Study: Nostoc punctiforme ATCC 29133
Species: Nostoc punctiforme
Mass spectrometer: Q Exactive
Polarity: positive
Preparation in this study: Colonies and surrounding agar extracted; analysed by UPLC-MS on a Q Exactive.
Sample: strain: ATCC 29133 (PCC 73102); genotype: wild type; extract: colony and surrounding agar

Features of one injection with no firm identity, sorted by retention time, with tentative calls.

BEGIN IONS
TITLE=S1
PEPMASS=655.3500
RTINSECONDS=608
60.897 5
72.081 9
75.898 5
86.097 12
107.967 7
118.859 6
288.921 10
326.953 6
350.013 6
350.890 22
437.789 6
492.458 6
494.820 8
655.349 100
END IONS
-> Small ions: 86.097 C5H12N+, 72.081 C4H10N+.

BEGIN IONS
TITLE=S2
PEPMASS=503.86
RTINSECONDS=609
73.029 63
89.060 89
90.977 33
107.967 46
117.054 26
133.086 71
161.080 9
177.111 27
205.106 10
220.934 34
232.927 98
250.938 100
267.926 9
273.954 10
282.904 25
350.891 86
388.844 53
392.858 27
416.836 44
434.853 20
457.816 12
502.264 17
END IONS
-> Reads as inorganic or metal-containing ion. (p = 0.80)

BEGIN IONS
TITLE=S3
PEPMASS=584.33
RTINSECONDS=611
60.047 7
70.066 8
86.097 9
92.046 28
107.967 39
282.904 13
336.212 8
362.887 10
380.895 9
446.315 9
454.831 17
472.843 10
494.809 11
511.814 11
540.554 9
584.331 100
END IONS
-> Small ions: 86.097 C5H12N+, 70.066 C4H8N+.

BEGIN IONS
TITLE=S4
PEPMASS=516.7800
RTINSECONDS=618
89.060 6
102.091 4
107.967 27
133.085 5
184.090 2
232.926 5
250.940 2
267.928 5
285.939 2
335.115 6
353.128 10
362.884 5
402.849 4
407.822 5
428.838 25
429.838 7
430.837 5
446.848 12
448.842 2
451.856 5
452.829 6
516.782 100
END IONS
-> Reads as inorganic or metal-containing ion. (p = 0.65)

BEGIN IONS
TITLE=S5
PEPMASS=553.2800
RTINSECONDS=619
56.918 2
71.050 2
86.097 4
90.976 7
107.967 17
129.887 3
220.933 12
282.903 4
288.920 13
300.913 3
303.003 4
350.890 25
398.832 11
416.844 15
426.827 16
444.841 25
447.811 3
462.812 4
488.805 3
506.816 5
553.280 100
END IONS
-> Small ions: 86.097 C5H12N+, 71.050 C4H7O+.

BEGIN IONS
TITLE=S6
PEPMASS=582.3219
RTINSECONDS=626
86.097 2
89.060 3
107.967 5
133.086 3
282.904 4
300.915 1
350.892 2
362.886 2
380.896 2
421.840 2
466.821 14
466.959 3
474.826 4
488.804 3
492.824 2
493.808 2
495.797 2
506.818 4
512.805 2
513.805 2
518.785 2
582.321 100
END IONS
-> Small ions: 89.060 C4H9O2+, 86.097 C5H12N+.

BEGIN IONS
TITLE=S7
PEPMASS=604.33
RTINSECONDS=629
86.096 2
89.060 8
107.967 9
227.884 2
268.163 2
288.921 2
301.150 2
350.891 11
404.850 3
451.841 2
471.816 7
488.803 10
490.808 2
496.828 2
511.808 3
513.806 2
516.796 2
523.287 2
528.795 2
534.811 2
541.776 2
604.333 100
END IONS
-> Small ions: 89.060 C4H9O2+, 86.096 C5H12N+.

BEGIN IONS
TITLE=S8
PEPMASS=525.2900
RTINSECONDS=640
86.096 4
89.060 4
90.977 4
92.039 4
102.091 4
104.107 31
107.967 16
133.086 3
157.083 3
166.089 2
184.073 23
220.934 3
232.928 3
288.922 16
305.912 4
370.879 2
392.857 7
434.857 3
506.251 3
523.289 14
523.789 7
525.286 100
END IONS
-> Small ions: 104.107 C5H14NO+, 89.060 C4H9O2+, 86.096 C5H12N+.

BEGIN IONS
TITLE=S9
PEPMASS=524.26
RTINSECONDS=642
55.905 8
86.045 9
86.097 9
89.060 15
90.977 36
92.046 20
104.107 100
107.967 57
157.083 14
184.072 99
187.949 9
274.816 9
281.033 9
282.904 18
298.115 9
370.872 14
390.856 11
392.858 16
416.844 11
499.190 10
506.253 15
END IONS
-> Small ions: 104.107 C5H14NO+, 89.060 C4H9O2+, 86.097 C5H12N+.

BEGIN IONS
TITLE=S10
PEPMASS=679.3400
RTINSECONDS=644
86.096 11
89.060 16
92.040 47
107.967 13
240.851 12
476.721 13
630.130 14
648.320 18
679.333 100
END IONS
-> Small ions: 89.060 C4H9O2+, 86.096 C5H12N+.

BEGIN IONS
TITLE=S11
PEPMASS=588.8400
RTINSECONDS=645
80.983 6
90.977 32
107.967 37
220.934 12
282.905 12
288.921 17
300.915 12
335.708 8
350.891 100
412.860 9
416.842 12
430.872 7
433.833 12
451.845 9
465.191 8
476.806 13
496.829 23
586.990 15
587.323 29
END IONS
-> Reads as inorganic or metal-containing ion. (p = 0.65)

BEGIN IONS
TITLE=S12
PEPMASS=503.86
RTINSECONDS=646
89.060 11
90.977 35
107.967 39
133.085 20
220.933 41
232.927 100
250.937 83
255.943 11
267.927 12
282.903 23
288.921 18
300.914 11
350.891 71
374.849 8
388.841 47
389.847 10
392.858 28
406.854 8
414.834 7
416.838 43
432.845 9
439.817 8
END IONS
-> Reads as inorganic or metal-containing ion. (p = 0.80)

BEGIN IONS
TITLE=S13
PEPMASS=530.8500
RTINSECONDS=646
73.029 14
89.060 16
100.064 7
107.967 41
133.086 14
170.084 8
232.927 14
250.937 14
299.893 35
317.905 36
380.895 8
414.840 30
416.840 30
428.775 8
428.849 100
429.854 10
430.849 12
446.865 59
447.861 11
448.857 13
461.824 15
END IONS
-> Reads as inorganic or metal-containing ion. (p = 0.65)

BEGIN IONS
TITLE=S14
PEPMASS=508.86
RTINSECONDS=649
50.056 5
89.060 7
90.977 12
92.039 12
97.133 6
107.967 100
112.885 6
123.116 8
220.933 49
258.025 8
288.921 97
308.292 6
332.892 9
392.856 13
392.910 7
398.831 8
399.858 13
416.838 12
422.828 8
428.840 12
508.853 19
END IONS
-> Reads as inorganic or metal-containing ion. (p = 0.65)

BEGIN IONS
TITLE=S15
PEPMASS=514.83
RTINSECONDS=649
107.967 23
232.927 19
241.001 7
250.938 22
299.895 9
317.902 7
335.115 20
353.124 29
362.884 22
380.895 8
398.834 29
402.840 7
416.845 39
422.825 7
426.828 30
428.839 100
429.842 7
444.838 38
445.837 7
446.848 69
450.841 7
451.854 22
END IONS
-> Reads as inorganic or metal-containing ion. (p = 0.80)
